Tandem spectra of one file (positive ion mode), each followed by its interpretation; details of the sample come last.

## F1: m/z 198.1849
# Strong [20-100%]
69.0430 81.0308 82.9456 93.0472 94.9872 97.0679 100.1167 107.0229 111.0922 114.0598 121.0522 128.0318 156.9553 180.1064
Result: Best ion formula, uncertain: C12H24NO+. Much of the strong signal is not assigned to this ion. Elutes at 1549 s. CE 35.

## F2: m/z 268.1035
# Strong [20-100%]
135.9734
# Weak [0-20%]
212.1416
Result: Best ion formula, uncertain: C10H14N5O4+. This scan alone may not settle the call. Much of the strong signal is not assigned to this ion. Elutes at 1471 s. CE 35.

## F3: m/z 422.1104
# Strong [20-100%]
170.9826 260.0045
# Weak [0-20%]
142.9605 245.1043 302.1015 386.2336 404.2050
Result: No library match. Formula candidates: C16H24NO10S+, score 0.12. Elutes at 1537 s. CE 35.

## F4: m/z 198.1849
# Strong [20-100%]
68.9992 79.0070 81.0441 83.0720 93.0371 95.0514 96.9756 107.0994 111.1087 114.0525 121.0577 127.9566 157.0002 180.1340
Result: Best ion formula, uncertain: C12H24NO+. This scan alone may not settle the call. Much of the strong signal is not assigned to this ion. Elutes at 1601 s. CE 35.

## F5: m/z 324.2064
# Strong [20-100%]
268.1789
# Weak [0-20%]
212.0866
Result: Best ion formula, uncertain: C20H26N3O+. This scan alone may not settle the call. Elutes at 1108 s. CE 35.

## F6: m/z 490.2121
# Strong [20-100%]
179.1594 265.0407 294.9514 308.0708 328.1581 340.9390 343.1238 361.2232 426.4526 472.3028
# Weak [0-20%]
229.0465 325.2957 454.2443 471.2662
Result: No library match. No confident formula. Precursor loses C6H10O5 to 328.1581. Elutes at 1594 s. CE 35.

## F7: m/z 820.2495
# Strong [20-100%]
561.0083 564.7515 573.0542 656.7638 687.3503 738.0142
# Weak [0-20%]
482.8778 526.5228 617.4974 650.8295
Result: Best ion formula, uncertain: C34H46NO22+. This scan alone may not settle the call. Much of the strong signal is not assigned to this ion. Elutes at 1539 s. CE 35.

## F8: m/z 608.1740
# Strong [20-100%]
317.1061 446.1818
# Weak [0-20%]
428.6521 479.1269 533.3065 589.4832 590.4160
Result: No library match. Formula candidates: C24H35NO15P+, score 0.17. Elutes at 1533 s. CE 35.

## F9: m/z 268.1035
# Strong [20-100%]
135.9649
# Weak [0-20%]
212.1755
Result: Best ion formula, uncertain: C10H14N5O4+. This scan alone may not settle the call. Much of the strong signal is not assigned to this ion. Elutes at 1470 s. CE 35.

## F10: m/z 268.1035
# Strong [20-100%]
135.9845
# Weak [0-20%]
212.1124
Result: Best ion formula, uncertain: C10H14N5O4+. This scan alone may not settle the call. Much of the strong signal is not assigned to this ion. Elutes at 1467 s. CE 35.

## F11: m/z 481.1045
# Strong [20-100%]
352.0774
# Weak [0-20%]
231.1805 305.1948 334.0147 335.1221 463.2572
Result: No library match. Formula candidates: C22H22N2NaO7S+, score 0.08. The spectrum may be mixed. Elutes at 1418 s. CE 35.

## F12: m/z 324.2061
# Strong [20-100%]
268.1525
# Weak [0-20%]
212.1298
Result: Best ion formula, uncertain: C20H26N3O+. This scan alone may not settle the call. Much of the strong signal is not assigned to this ion. Elutes at 1103 s. CE 35.

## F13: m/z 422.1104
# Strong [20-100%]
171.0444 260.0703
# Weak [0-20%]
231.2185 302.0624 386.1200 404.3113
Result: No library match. Formula candidates: C16H24NO10S+, score 0.20. Elutes at 1425 s. CE 35.

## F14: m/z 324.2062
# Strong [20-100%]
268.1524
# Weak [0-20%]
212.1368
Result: Best ion formula, uncertain: C20H26N3O+. This scan alone may not settle the call. Much of the strong signal is not assigned to this ion. Elutes at 1106 s. CE 35.

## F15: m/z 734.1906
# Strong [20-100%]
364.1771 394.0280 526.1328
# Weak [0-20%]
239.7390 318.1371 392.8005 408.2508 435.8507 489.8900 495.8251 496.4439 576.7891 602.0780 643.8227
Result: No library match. Formula candidates: C26H41NO21P+, score 0.38; C31H37NNaO18+, score 0.30. Elutes at 1353 s. CE 35.

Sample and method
Listed for the study as a whole: Petroselinum crispum, blank sample
Mass spectrometer: LTQ-FT (Thermo Fisher Scientific)
This injection: treatment: cultivation shelf grown; organism: Petroselinum crispum; tissue: root
Dataset: LC-MS analysis of parsley
